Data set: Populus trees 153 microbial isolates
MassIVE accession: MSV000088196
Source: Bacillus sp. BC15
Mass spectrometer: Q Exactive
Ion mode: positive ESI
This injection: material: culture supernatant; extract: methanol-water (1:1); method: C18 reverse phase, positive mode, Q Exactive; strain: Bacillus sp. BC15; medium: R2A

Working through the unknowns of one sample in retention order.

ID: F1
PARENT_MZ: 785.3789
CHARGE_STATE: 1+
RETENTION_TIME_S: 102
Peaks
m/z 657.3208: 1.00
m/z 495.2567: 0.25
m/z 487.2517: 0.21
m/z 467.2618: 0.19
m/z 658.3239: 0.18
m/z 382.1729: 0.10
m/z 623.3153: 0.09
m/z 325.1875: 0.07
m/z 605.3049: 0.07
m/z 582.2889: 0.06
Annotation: Tentative composition C32H53N10O13+.
Peak formulas, by exact mass: m/z 657.3208 C27H45N8O11+

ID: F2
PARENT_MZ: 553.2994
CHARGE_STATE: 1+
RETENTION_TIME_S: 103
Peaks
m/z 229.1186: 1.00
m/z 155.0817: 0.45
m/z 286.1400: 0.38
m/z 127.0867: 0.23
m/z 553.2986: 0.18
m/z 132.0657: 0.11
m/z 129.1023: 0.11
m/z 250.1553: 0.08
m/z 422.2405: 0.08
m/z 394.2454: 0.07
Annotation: Likely formula C25H40N6O8 ([M+H]+, ion C25H41N6O8+). Likely class: Polypeptides.
Peak formulas, by exact mass: m/z 127.0867 C6H11N2O+ | m/z 132.0657 C5H10NO3+ | m/z 155.0817 C7H11N2O2+ | m/z 229.1186 C10H17N2O4+ | m/z 250.1553 C13H20N3O2+ | m/z 286.1400 C12H20N3O5+ | m/z 422.2405 C20H32N5O5+ | m/z 553.2986 C25H41N6O8+ precursor

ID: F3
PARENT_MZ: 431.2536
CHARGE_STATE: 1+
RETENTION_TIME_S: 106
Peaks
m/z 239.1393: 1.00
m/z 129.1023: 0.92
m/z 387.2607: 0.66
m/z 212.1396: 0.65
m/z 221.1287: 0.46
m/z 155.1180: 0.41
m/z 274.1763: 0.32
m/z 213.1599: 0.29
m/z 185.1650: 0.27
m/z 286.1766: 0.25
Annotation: Low-mass fragments fit 155.1180 C8H15N2O+.

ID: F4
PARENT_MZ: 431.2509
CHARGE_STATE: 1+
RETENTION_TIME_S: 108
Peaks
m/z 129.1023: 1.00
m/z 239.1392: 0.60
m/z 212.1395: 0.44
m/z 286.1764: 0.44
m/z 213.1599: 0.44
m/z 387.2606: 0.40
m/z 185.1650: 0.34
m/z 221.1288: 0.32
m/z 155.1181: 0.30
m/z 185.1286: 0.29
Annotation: Likely formula C19H34N4O7 ([M+H]+, ion C19H35N4O7+). This scan alone may not settle the call.
Peak formulas, by exact mass: m/z 155.1181 C8H15N2O+ | m/z 185.1286 C9H17N2O2+ | m/z 185.1650 C10H21N2O+ | m/z 212.1395 C10H18N3O2+ | m/z 213.1599 C11H21N2O2+ | m/z 221.1288 C12H17N2O2+ | m/z 239.1392 C12H19N2O3+ | m/z 286.1764 C13H24N3O4+ | m/z 387.2606 C18H35N4O5+ (CO2 lost)

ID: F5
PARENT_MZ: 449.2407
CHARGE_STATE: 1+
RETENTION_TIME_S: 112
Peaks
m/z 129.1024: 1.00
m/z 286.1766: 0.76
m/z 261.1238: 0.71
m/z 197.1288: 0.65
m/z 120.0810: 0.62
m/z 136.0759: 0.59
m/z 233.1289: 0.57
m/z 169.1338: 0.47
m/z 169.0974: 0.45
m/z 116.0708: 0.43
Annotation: Likely formula C22H32N4O6 ([M+H]+, ion C22H33N4O6+). This scan alone may not settle the call.
Peak formulas, by exact mass: m/z 116.0708 C5H10NO2+ | m/z 136.0759 C8H10NO+ | m/z 169.0974 C8H13N2O2+ | m/z 169.1338 C9H17N2O+ | m/z 197.1288 C10H17N2O2+ | m/z 233.1289 C13H17N2O2+ | m/z 261.1238 C14H17N2O3+ | m/z 286.1766 C13H24N3O4+

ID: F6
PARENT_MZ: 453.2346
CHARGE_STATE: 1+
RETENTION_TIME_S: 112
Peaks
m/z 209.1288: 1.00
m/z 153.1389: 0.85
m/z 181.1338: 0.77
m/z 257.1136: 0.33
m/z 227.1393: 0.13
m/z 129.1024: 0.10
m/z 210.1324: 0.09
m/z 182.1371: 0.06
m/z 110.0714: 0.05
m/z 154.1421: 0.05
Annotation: Likely formula C21H32N4O7 ([M+H]+, ion C21H33N4O7+).
Peak formulas, by exact mass: m/z 110.0714 C5H8N3+ | m/z 153.1389 C9H17N2+ | m/z 181.1338 C10H17N2O+ | m/z 209.1288 C11H17N2O2+ | m/z 227.1393 C11H19N2O3+ | m/z 257.1136 C11H17N2O5+

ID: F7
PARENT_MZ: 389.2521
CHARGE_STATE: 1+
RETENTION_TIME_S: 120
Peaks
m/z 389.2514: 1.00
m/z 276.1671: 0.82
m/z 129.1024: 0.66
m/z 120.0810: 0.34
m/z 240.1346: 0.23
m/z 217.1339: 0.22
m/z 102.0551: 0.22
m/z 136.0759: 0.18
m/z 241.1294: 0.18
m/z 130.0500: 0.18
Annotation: Tentative composition C16H33N6O5+.
Peak formulas, by exact mass: m/z 102.0551 C4H8NO2+ | m/z 130.0500 C5H8NO3+ | m/z 136.0759 C8H10NO+ | m/z 217.1339 C13H17N2O+ | m/z 240.1346 C11H18N3O3+ | m/z 241.1294 C10H17N4O3+ | m/z 276.1671 C10H22N5O4+ | m/z 389.2514 C16H33N6O5+ precursor

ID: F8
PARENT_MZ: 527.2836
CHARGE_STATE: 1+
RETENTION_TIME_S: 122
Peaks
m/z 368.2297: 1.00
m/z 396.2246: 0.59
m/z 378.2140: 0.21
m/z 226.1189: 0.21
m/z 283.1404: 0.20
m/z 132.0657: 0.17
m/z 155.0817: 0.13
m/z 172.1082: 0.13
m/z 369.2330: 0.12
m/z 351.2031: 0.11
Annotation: Likely formula C23H38N6O8 ([M+H]+, ion C23H39N6O8+).
Peak formulas, by exact mass: m/z 132.0657 C5H10NO3+ | m/z 155.0817 C7H11N2O2+ | m/z 172.1082 C7H14N3O2+ | m/z 226.1189 C10H16N3O3+ | m/z 283.1404 C12H19N4O4+ | m/z 351.2031 C17H27N4O4+ | m/z 368.2297 C17H30N5O4+ | m/z 396.2246 C18H30N5O5+

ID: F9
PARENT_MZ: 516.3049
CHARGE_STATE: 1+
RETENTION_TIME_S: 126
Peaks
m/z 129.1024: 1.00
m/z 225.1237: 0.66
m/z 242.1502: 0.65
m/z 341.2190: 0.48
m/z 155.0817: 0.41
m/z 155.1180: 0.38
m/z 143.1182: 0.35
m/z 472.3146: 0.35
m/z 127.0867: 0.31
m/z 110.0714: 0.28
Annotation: Neutral losses: CO2 to 472.3146. Low-mass fragments fit 155.1180 C8H15N2O+, 155.0817 C7H11N2O2+, 143.1182 C7H15N2O+, 127.0867 C6H11N2O+, 110.0714 C5H8N3+. Possible markers: 110.0714 (histidine immonium).

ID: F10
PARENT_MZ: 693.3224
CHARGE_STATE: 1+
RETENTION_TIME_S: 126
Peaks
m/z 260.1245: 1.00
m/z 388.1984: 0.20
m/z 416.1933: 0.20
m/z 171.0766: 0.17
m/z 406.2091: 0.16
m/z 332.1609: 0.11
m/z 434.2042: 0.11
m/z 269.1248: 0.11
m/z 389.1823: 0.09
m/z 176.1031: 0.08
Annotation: Tentative composition C30H45N8O11+.
Peak formulas, by exact mass: m/z 171.0766 C7H11N2O3+ | m/z 176.1031 C6H14N3O3+ | m/z 260.1245 C10H18N3O5+ | m/z 269.1248 C11H17N4O4+

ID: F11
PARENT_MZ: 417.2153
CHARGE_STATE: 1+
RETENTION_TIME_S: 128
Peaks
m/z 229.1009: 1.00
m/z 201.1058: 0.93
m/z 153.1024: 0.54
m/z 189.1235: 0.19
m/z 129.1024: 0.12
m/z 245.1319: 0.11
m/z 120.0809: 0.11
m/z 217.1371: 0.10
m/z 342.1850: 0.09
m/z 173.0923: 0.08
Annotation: Likely formula C18H32N4O5S ([M+H]+, ion C18H33N4O5S+).
Peak formulas, by exact mass: m/z 153.1024 C8H13N2O+ | m/z 173.0923 C7H13N2O3+ | m/z 189.1235 C8H17N2O3+ | m/z 201.1058 C9H17N2OS+ | m/z 217.1371 C10H21N2OS+ | m/z 245.1319 C11H21N2O2S+ | m/z 342.1850 C16H28N3O3S+ (C2H5NO2 lost)
Ranked candidates for C18H32N4O5S [M+H]+: CSCCC(NC(=O)C1CCCN1)C(=O)NC(CC(C)C)C(=O)NCC(=O)O (in silico) 0.12 | not listed 0.88

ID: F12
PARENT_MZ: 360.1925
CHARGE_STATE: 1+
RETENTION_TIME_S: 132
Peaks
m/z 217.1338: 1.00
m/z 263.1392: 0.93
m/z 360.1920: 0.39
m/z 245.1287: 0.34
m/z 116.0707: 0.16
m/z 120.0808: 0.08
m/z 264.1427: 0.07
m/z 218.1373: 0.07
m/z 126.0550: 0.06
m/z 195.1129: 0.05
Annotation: [M+H]+ of C19H25N3O4; a weak lead is Pro-Pro-Phe, O=C(O)C(Cc1ccccc1)NC(=O)C1CCCN1C(=O)C1CCCN1 or something close to it. Likely class: Polypeptides.
Peak formulas, by exact mass: m/z 116.0707 C5H10NO2+ | m/z 126.0550 C6H8NO2+ | m/z 195.1129 C10H15N2O2+ | m/z 217.1338 C13H17N2O+ | m/z 245.1287 C14H17N2O2+ | m/z 263.1392 C14H19N2O3+ (C5H7NO lost) | m/z 360.1920 C19H26N3O4+ precursor
Ranked candidates for C19H25N3O4 [M+H]+: Pro-Pro-Phe, O=C(O)C(Cc1ccccc1)NC(=O)C1CCCN1C(=O)C1CCCN1 0.55 | Pro-Phe-Pro, O=C(NC(Cc1ccccc1)C(=O)N1CCCC1C(=O)O)C1CCCN1 0.09 | not listed 0.36

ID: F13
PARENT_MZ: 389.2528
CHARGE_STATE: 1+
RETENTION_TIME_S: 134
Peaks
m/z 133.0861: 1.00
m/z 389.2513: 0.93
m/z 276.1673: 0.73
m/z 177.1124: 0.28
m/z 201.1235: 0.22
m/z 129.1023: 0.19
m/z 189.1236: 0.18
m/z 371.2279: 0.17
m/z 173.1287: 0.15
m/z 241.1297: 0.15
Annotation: Tentative composition C16H33N6O5+.
Peak formulas, by exact mass: m/z 133.0861 C6H13O3+ | m/z 173.1287 C8H17N2O2+ | m/z 177.1124 C8H17O4+ | m/z 189.1236 C8H17N2O3+ | m/z 201.1235 C9H17N2O3+ | m/z 241.1297 C10H17N4O3+ | m/z 276.1673 C10H22N5O4+ | m/z 389.2513 C16H33N6O5+ precursor

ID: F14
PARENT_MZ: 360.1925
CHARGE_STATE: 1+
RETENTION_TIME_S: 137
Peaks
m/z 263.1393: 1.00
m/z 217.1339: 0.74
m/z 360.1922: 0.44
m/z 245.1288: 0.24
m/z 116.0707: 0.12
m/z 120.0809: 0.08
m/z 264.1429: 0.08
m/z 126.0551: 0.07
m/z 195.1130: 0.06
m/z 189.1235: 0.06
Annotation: [M+H]+ of C19H25N3O4; a weak lead is Pro-Pro-Phe, O=C(O)C(Cc1ccccc1)NC(=O)C1CCCN1C(=O)C1CCCN1 or something close to it. Likely class: Polypeptides.
Peak formulas, by exact mass: m/z 116.0707 C5H10NO2+ | m/z 126.0551 C6H8NO2+ | m/z 189.1235 C8H17N2O3+ | m/z 195.1130 C10H15N2O2+ | m/z 217.1339 C13H17N2O+ | m/z 245.1288 C14H17N2O2+ | m/z 263.1393 C14H19N2O3+ (C5H7NO lost) | m/z 360.1922 C19H26N3O4+ precursor
Ranked candidates for C19H25N3O4 [M+H]+: Pro-Pro-Phe, O=C(O)C(Cc1ccccc1)NC(=O)C1CCCN1C(=O)C1CCCN1 0.55 | Pro-Phe-Pro, O=C(NC(Cc1ccccc1)C(=O)N1CCCC1C(=O)O)C1CCCN1 0.09 | not listed 0.36

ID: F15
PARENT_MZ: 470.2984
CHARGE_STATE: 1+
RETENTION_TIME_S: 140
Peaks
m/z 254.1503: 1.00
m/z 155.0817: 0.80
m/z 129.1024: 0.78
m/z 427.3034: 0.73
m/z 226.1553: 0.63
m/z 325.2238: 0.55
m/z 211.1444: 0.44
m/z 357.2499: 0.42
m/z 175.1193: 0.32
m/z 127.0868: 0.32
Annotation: Likely formula C22H39N5O6 ([M+H]+, ion C22H40N5O6+).
Peak formulas, by exact mass: m/z 127.0868 C6H11N2O+ | m/z 155.0817 C7H11N2O2+ | m/z 175.1193 C6H15N4O2+ | m/z 211.1444 C11H19N2O2+ | m/z 226.1553 C11H20N3O2+ | m/z 254.1503 C12H20N3O3+ | m/z 325.2238 C16H29N4O3+ | m/z 357.2499 C17H33N4O4+
Ranked candidates for C22H39N5O6 [M+H]+: CC(C)C(NC(=O)C(NC(=O)C(NC(=O)C1CCCN1C(=O)CN)C(C)C)C(C)C)C(=O)O (in silico) 0.12 | not listed 0.88

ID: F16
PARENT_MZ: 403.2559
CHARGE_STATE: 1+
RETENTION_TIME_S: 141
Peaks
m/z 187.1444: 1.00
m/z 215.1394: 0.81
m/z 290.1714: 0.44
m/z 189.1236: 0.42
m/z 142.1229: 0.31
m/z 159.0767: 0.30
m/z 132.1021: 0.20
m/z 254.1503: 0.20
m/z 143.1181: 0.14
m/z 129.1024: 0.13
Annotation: Likely formula C18H34N4O6 ([M+H]+, ion C18H35N4O6+).
Peak formulas, by exact mass: m/z 132.1021 C6H14NO2+ | m/z 142.1229 C8H16NO+ | m/z 143.1181 C7H15N2O+ | m/z 159.0767 C6H11N2O3+ | m/z 187.1444 C9H19N2O2+ | m/z 189.1236 C8H17N2O3+ | m/z 215.1394 C10H19N2O3+ | m/z 254.1503 C12H20N3O3+ | m/z 290.1714 C12H24N3O5+

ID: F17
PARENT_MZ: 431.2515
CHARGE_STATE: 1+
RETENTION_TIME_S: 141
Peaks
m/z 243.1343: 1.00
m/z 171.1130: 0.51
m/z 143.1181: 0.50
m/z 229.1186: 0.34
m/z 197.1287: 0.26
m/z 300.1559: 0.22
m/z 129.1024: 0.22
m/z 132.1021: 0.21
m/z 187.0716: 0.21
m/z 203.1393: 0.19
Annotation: Likely formula C19H34N4O7 ([M+H]+, ion C19H35N4O7+).
Peak formulas, by exact mass: m/z 132.1021 C6H14NO2+ | m/z 143.1181 C7H15N2O+ | m/z 171.1130 C8H15N2O2+ | m/z 187.0716 C7H11N2O4+ | m/z 197.1287 C10H17N2O2+ | m/z 203.1393 C9H19N2O3+ | m/z 229.1186 C10H17N2O4+ | m/z 243.1343 C11H19N2O4+ | m/z 300.1559 C13H22N3O5+

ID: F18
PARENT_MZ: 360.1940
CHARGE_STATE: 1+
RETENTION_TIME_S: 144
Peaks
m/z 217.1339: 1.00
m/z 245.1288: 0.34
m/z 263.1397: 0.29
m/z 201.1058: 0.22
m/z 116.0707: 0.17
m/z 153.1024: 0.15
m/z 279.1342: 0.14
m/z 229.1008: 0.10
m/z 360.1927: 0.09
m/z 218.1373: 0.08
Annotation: Likely formula C16H29N3O4S ([M+H]+, ion C16H30N3O4S+). This scan alone may not settle the call.
Peak formulas, by exact mass: m/z 116.0707 C5H10NO2+ | m/z 153.1024 C8H13N2O+ | m/z 201.1058 C9H17N2OS+ | m/z 217.1339 C13H17N2O+ | m/z 229.1008 C10H17N2O2S+ | m/z 245.1288 C14H17N2O2+ | m/z 263.1397 C14H19N2O3+ (C2H11NOS lost) | m/z 360.1927 C16H30N3O4S+ precursor

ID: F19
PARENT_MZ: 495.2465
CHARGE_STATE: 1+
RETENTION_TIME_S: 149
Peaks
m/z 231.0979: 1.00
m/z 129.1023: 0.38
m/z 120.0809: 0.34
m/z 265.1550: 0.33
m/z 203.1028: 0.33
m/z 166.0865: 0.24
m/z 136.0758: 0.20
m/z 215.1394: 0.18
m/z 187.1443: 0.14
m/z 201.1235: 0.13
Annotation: Likely formula C23H34N4O8 ([M+H]+, ion C23H35N4O8+). This scan alone may not settle the call.
Peak formulas, by exact mass: m/z 136.0758 C8H10NO+ | m/z 166.0865 C9H12NO2+ | m/z 187.1443 C9H19N2O2+ | m/z 201.1235 C9H17N2O3+ | m/z 203.1028 C8H15N2O4+ | m/z 215.1394 C10H19N2O3+ | m/z 231.0979 C9H15N2O5+ | m/z 265.1550 C14H21N2O3+
Ranked candidates for C23H34N4O8 [M+H]+: CC(C)C(NC(=O)C(CCC(=O)O)NC(=O)C(N)C(C)O)C(=O)NC(Cc1ccccc1)C(=O)O (in silico) 0.14 | not listed 0.86

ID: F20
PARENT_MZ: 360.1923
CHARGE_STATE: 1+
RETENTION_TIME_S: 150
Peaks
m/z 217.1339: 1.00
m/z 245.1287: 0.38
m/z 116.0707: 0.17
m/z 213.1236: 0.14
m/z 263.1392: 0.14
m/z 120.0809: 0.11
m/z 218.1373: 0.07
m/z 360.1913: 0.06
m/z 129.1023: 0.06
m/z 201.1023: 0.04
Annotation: Likely Pro-Phe-Pro, O=C(NC(Cc1ccccc1)C(=O)N1CCCC1C(=O)O)C1CCCN1 or a close isomer (C19H25N3O4, [M+H]+). Likely class: Polypeptides.
Peak formulas, by exact mass: m/z 116.0707 C5H10NO2+ | m/z 213.1236 C10H17N2O3+ | m/z 217.1339 C13H17N2O+ | m/z 245.1287 C14H17N2O2+ | m/z 263.1392 C14H19N2O3+ (C5H7NO lost) | m/z 360.1913 C19H26N3O4+ precursor
Ranked candidates for C19H25N3O4 [M+H]+: Pro-Phe-Pro, O=C(NC(Cc1ccccc1)C(=O)N1CCCC1C(=O)O)C1CCCN1 0.72 | Phe-Pro-Pro, NC(Cc1ccccc1)C(=O)N1CCCC1C(=O)N1CCCC1C(=O)O 0.08 | not listed 0.20

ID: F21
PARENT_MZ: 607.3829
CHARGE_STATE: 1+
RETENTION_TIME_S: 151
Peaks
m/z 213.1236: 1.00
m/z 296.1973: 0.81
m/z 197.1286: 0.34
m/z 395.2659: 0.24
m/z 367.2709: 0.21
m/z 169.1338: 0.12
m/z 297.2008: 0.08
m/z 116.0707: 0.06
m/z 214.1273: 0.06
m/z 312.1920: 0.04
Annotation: [M+H]+ of C30H50N6O7; a weak lead is CC(C)C(NC(=O)C1CCCN1)C(=O)NC(C(=O)NC(C(=O)N1CCCC1C(=O)N1CCCC1C(=O)O)C(C)C)C(C)C or something close to it. Likely class: Polypeptides.
Peak formulas, by exact mass: m/z 116.0707 C5H10NO2+ | m/z 169.1338 C9H17N2O+ | m/z 197.1286 C10H17N2O2+ | m/z 213.1236 C10H17N2O3+ | m/z 296.1973 C15H26N3O3+ | m/z 312.1920 C15H26N3O4+ | m/z 367.2709 C19H35N4O3+ | m/z 395.2659 C20H35N4O4+
Ranked candidates for C30H50N6O7 [M+H]+: CC(C)C(NC(=O)C1CCCN1)C(=O)NC(C(=O)NC(C(=O)N1CCCC1C(=O)N1CCCC1C(=O)O)C(C)C)C(C)C 0.65 | CC(C)C(N)C(=O)N1CCCC1C(=O)NC(C(=O)NC(C(=O)N1CCCC1C(=O)N1CCCC1C(=O)O)C(C)C)C(C)C (in silico) 0.04 | not listed 0.31

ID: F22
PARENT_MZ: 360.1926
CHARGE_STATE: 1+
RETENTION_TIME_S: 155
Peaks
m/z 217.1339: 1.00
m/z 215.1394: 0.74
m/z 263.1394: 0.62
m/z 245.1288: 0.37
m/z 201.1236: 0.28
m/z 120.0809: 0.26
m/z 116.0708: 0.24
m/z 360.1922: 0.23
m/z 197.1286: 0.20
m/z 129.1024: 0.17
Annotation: [M+H]+ of C19H25N3O4; a weak lead is Pro-Pro-Phe, O=C(O)C(Cc1ccccc1)NC(=O)C1CCCN1C(=O)C1CCCN1 or something close to it.
Peak formulas, by exact mass: m/z 116.0708 C5H10NO2+ | m/z 197.1286 C10H17N2O2+ | m/z 201.1236 C9H17N2O3+ | m/z 215.1394 C10H19N2O3+ | m/z 217.1339 C13H17N2O+ | m/z 245.1288 C14H17N2O2+ | m/z 263.1394 C14H19N2O3+ (C5H7NO lost) | m/z 360.1922 C19H26N3O4+ precursor
Ranked candidates for C19H25N3O4 [M+H]+: Pro-Pro-Phe, O=C(O)C(Cc1ccccc1)NC(=O)C1CCCN1C(=O)C1CCCN1 0.51 | Pro-Phe-Pro, O=C(NC(Cc1ccccc1)C(=O)N1CCCC1C(=O)O)C1CCCN1 0.07 | Phe-Pro-Pro, NC(Cc1ccccc1)C(=O)N1CCCC1C(=O)N1CCCC1C(=O)O 0.03 | not listed 0.39

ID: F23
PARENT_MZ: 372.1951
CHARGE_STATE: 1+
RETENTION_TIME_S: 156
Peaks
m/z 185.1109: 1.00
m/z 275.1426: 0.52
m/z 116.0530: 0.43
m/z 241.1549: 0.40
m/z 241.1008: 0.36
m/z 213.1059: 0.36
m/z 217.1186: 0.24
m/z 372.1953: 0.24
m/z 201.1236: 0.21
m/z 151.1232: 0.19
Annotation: Likely formula C17H29N3O4S ([M+H]+, ion C17H30N3O4S+). This scan alone may not settle the call.
Peak formulas, by exact mass: m/z 116.0530 C5H10NS+ | m/z 151.1232 C9H15N2+ | m/z 185.1109 C9H17N2S+ | m/z 201.1236 C9H17N2O3+ | m/z 213.1059 C10H17N2OS+ | m/z 217.1186 C9H17N2O4+ | m/z 241.1008 C11H17N2O2S+ | m/z 241.1549 C12H21N2O3+ | m/z 275.1426 C12H23N2O3S+ (C5H7NO lost) | m/z 372.1953 C17H30N3O4S+ precursor

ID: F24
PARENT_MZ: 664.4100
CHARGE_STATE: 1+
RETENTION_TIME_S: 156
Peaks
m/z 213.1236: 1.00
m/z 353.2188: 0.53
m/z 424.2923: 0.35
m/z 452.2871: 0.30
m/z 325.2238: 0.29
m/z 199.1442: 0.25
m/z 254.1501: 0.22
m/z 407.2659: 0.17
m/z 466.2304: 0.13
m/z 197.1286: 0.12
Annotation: No confident match or formula.

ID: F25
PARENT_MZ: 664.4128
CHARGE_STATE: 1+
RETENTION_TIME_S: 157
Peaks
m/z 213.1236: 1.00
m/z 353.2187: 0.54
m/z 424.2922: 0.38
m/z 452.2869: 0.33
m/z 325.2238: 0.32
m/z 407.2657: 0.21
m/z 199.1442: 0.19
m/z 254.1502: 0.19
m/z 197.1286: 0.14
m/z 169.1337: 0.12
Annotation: Low-mass fragments fit 169.1337 C9H17N2O+. Ranked ion formulas (unconfirmed): C30H58N5O11+ (score 0.10, explains 100%).

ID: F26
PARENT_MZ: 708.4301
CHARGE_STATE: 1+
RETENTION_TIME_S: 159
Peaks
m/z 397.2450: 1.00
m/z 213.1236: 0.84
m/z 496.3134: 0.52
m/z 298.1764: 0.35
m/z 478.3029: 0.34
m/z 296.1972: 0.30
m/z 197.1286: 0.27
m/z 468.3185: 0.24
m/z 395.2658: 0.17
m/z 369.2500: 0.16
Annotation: Likely CC(C)C(NC(=O)C(NC(=O)C1CCCN1C(=O)C(N)C(C)O)C(C)C)C(=O)NC(C(=O)N1CCCC1C(=O)N1CCCC1C(=O)O)C(C)C or a close isomer (C34H57N7O9, [M+H]+).
Peak formulas, by exact mass: m/z 197.1286 C10H17N2O2+ | m/z 213.1236 C10H17N2O3+ | m/z 296.1972 C15H26N3O3+ | m/z 298.1764 C14H24N3O4+ | m/z 496.3134 C24H42N5O6+
Ranked candidates for C34H57N7O9 [M+H]+: CC(C)C(NC(=O)C(NC(=O)C1CCCN1C(=O)C(N)C(C)O)C(C)C)C(=O)NC(C(=O)N1CCCC1C(=O)N1CCCC1C(=O)O)C(C)C 0.80 | not listed 0.20

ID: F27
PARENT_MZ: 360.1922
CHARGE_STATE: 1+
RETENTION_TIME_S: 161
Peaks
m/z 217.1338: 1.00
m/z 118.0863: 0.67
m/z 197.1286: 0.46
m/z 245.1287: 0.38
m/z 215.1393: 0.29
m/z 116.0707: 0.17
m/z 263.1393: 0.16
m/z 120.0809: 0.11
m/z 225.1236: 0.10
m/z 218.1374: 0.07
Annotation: [M+H]+ of C19H25N3O4; a weak lead is Pro-Phe-Pro, O=C(NC(Cc1ccccc1)C(=O)N1CCCC1C(=O)O)C1CCCN1 or something close to it.
Peak formulas, by exact mass: m/z 116.0707 C5H10NO2+ | m/z 118.0863 C5H12NO2+ | m/z 197.1286 C10H17N2O2+ | m/z 215.1393 C10H19N2O3+ | m/z 217.1338 C13H17N2O+ | m/z 225.1236 C11H17N2O3+ | m/z 245.1287 C14H17N2O2+ | m/z 263.1393 C14H19N2O3+ (C5H7NO lost)
Ranked candidates for C19H25N3O4 [M+H]+: Pro-Phe-Pro, O=C(NC(Cc1ccccc1)C(=O)N1CCCC1C(=O)O)C1CCCN1 0.28 | Phe-Pro-Pro, NC(Cc1ccccc1)C(=O)N1CCCC1C(=O)N1CCCC1C(=O)O 0.22 | not listed 0.50

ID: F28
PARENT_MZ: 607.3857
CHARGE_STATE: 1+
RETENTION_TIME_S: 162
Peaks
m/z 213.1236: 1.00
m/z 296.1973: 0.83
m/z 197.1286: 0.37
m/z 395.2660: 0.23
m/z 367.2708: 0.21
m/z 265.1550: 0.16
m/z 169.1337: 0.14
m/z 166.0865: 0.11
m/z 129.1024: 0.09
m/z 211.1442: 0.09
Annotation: Low-mass fragments fit 169.1337 C9H17N2O+. Ranked ion formulas (unconfirmed): C35H51N4O5+ (score 0.21, explains 94%).

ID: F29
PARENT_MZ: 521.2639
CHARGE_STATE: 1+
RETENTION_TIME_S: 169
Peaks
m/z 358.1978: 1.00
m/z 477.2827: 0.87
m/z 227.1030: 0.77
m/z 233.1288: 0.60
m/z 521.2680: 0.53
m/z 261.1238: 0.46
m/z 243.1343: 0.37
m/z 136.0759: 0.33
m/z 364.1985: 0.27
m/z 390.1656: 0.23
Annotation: Low-mass fragments fit 136.0759 C8H10NO+. Possible markers: 136.0759 (tyrosine immonium).

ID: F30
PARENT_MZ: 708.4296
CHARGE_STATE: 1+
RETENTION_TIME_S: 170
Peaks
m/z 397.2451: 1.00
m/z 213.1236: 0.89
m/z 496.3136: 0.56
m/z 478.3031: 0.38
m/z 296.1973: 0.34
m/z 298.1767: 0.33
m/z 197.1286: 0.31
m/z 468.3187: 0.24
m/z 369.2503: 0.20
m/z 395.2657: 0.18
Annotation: Likely CC(C)C(NC(=O)C(NC(=O)C1CCCN1C(=O)C(N)C(C)O)C(C)C)C(=O)NC(C(=O)N1CCCC1C(=O)N1CCCC1C(=O)O)C(C)C or a close isomer (C34H57N7O9, [M+H]+). Likely class: Polypeptides.
Peak formulas, by exact mass: m/z 197.1286 C10H17N2O2+ | m/z 213.1236 C10H17N2O3+ | m/z 296.1973 C15H26N3O3+ | m/z 369.2503 C18H33N4O4+ | m/z 496.3136 C24H42N5O6+
Ranked candidates for C34H57N7O9 [M+H]+: CC(C)C(NC(=O)C(NC(=O)C1CCCN1C(=O)C(N)C(C)O)C(C)C)C(=O)NC(C(=O)N1CCCC1C(=O)N1CCCC1C(=O)O)C(C)C 0.79 | not listed 0.21

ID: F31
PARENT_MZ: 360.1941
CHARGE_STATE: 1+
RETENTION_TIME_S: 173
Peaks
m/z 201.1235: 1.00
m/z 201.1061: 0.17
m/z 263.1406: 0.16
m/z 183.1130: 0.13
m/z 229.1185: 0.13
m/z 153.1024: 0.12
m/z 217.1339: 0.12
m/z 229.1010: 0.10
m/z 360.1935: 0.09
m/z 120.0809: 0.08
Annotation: Likely formula C19H25N3O4 ([M+H]+, ion C19H26N3O4+).
Peak formulas, by exact mass: m/z 153.1024 C8H13N2O+ | m/z 183.1130 C9H15N2O2+ | m/z 201.1235 C9H17N2O3+ | m/z 217.1339 C13H17N2O+ | m/z 229.1010 C18H13+ | m/z 229.1185 C10H17N2O4+ | m/z 360.1935 C19H26N3O4+ precursor
Ranked candidates for C19H25N3O4 [M+H]+: Pro-Phe-Pro, O=C(NC(Cc1ccccc1)C(=O)N1CCCC1C(=O)O)C1CCCN1 0.46 | Phe-Pro-Pro, NC(Cc1ccccc1)C(=O)N1CCCC1C(=O)N1CCCC1C(=O)O 0.19 | not listed 0.35

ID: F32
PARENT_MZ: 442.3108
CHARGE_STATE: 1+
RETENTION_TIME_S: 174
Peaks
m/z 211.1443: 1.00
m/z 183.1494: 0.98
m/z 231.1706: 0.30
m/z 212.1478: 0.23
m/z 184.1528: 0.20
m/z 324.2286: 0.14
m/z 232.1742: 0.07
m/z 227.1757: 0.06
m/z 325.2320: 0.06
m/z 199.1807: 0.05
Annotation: Tentative composition C22H41N4O5+. What was isolated is the M+1 isotope of that ion.

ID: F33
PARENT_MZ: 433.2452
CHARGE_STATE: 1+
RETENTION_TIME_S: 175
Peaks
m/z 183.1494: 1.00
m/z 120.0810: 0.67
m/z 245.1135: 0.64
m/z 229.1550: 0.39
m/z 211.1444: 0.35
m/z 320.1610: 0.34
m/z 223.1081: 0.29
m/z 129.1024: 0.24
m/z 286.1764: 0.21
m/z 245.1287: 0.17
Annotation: Likely formula C22H32N4O5 ([M+H]+, ion C22H33N4O5+).
Peak formulas, by exact mass: m/z 183.1494 C10H19N2O+ | m/z 211.1444 C11H19N2O2+ | m/z 223.1081 C11H15N2O3+ | m/z 229.1550 C11H21N2O3+ | m/z 245.1135 C10H17N2O5+ | m/z 245.1287 C14H17N2O2+ | m/z 286.1764 C13H24N3O4+ | m/z 320.1610 C16H22N3O4+

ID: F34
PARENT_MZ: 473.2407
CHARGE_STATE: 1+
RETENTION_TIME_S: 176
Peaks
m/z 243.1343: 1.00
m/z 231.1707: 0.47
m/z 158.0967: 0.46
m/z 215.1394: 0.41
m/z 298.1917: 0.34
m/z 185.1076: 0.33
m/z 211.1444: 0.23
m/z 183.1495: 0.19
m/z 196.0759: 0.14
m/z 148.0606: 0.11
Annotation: Likely formula C24H32N4O6 ([M+H]+, ion C24H33N4O6+). This scan alone may not settle the call.
Peak formulas, by exact mass: m/z 148.0606 C5H10NO4+ | m/z 158.0967 C11H12N+ | m/z 183.1495 C10H19N2O+ | m/z 185.1076 C12H13N2+ | m/z 196.0759 C13H10NO+ | m/z 211.1444 C11H19N2O2+ | m/z 215.1394 C10H19N2O3+ | m/z 231.1707 C11H23N2O3+ | m/z 243.1343 C11H19N2O4+ | m/z 298.1917 C18H24N3O+
